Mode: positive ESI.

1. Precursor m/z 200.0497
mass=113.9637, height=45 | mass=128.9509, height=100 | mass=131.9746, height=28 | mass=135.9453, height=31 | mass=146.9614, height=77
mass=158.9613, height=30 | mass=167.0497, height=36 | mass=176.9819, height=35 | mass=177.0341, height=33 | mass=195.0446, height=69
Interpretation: Formula: undetermined. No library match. RT = 64 s

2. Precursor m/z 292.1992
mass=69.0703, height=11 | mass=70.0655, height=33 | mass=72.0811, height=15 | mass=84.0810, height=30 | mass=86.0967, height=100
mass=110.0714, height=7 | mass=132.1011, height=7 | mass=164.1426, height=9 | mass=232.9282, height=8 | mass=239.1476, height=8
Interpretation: Low-mass fragments fit 86.0967 C5H12N+, 84.0810 C5H10N+, 70.0655 C4H8N+. Often a marker: 86.0967 (leucine or isoleucine immonium), 84.0810 (lysine or pipecolate immonium), 70.0655 (proline immonium); isomers are possible. Formula: undetermined. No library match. RT = 116 s

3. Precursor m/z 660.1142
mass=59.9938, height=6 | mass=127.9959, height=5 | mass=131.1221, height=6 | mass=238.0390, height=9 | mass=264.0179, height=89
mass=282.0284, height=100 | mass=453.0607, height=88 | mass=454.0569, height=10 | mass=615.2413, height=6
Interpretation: Ranked ion formulas (unconfirmed): C20H32NNaO20P+ (score 0.20, explains 84%). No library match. RT = 90 s

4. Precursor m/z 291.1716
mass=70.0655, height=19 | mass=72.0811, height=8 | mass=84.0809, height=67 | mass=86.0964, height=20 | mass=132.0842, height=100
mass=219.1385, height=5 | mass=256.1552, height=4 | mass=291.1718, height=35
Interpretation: Best ion formula, uncertain: C13H27N2O3S+. Estimated probability 0.67. RT = 131 s

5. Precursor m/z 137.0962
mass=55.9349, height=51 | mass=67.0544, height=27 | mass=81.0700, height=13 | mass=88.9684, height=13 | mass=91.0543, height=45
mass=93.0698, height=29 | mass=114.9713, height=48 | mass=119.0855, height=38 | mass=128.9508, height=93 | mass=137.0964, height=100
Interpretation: Precursor loses H2O to 119.0855, C2H6O to 91.0543. Composition C9H13O+; not identified further. RT = 163 s

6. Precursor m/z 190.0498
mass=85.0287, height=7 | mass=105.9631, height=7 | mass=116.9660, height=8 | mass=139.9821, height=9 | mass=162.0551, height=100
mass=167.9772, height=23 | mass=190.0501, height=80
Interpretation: Precursor loses CO to 162.0551. [M+H]+ of C10H7NO3; probably Kynurenic acid, O=C(O)c1cc(=O)c2ccccc2[nH]1 or a near isomer. Class: Quinolines and derivatives. Estimated probability 0.76. RT = 183 s.
Ranked candidates for C10H7NO3 [M+H]+: Kynurenic acid, O=C(O)c1cc(=O)c2ccccc2[nH]1: 0.38; something else: 0.62

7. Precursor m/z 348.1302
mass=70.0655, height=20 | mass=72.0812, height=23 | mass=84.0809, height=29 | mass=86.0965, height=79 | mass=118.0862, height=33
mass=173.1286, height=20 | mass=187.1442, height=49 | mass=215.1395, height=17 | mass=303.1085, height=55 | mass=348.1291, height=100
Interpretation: Precursor loses CH3NO to 303.1085. Low-mass fragments fit 118.0862 C5H12NO2+, 86.0965 C5H12N+, 84.0809 C5H10N+. Often a marker: 86.0965 (leucine or isoleucine immonium), 84.0809 (lysine or pipecolate immonium); isomers are possible. Formula: undetermined. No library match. RT = 27 s

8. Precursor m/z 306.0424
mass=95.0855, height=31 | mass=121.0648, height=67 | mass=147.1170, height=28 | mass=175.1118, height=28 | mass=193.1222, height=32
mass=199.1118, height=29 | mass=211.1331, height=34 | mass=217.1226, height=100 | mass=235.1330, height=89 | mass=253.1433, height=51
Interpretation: Low-mass fragments fit 121.0648 C8H9O+, 95.0855 C7H11+. Formula: undetermined. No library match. RT = 192 s
